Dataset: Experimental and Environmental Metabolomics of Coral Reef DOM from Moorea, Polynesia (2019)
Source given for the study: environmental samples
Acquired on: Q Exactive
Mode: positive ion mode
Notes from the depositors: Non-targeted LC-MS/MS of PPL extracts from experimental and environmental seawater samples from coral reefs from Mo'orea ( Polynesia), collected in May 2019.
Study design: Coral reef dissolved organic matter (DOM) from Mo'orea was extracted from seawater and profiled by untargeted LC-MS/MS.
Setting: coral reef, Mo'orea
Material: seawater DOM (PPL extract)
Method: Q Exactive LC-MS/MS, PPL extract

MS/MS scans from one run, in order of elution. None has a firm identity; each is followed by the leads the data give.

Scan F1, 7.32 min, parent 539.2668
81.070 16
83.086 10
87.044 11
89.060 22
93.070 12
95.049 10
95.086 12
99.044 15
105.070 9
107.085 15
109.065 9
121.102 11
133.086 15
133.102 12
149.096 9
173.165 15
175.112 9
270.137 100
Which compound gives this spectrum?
The ion at 270.137 would be the monomer if this is a proton-bound dimer. Fragments with one fitting formula: 173.165 C9H21N2O+, 149.096 C10H13O+, 133.102 C10H13+, 133.086 C6H13O3+, 121.102 C9H13+, 109.065 C7H9O+, 107.085 C8H11+, 105.070 C8H9+, 99.044 C5H7O2+, 95.086 C7H11+, 95.049 C6H7O+, 93.070 C7H9+, 89.060 C4H9O2+, 87.044 C4H7O2+, 81.070 C6H9+. Possible markers: 133.086 (polyethylene glycol unit), 89.060 (polyethylene glycol unit). Formula: undetermined. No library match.

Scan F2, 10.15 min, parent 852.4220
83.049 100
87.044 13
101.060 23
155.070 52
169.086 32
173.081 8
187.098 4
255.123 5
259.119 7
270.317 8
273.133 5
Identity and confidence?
Fragments with one fitting formula: 173.081 C8H13O4+, 169.086 C9H13O3+, 155.070 C8H11O3+, 101.060 C5H9O2+, 87.044 C4H7O2+, 83.049 C5H7O+. Formula: undetermined. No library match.

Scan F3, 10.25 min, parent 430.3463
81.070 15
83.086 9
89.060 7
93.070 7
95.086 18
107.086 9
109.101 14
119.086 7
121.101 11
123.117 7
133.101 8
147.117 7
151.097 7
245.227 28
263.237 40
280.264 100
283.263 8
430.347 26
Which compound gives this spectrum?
Fragments with one fitting formula: 151.097 C6H15O4+, 147.117 C11H15+, 133.101 C10H13+, 123.117 C9H15+, 121.101 C9H13+, 119.086 C9H11+, 109.101 C8H13+, 107.086 C8H11+, 95.086 C7H11+, 93.070 C7H9+, 89.060 C4H9O2+, 83.086 C6H11+, 81.070 C6H9+. Candidate ion formulas, none certain: C23H48N3O2S+ (89% of fragment height). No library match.

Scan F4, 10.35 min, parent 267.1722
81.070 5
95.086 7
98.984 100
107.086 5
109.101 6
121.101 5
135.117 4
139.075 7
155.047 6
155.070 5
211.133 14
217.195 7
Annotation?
Fragments with one fitting formula: 155.070 C8H11O3+, 139.075 C8H11O2+, 109.101 C8H13+, 95.086 C7H11+, 81.070 C6H9+. Candidate ion formulas, none certain: C12H28O4P+ (73% of fragment height). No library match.

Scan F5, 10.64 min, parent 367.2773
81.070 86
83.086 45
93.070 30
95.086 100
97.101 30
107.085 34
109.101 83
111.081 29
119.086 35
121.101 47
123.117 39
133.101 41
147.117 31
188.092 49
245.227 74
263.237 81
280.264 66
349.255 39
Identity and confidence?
Candidate ion formulas, none certain: C21H39N2OS+ (90% of fragment height). If right, neutral C21H38N2OS, [M+H]+. Assuming C21H39N2OS+: assigned ions: 280.264 C18H34NO+, 263.237 C18H31O+, 245.227 C18H29+, 147.117 C11H15+, 133.101 C10H13+, 123.117 C9H15+, 121.101 C9H13+, 119.086 C9H11+, 111.081 C7H11O+, 109.101 C8H13+, 107.085 C8H11+, 97.101 C7H13+, 95.086 C7H11+, 93.070 C7H9+, 83.086 C6H11+, 81.070 C6H9+. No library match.
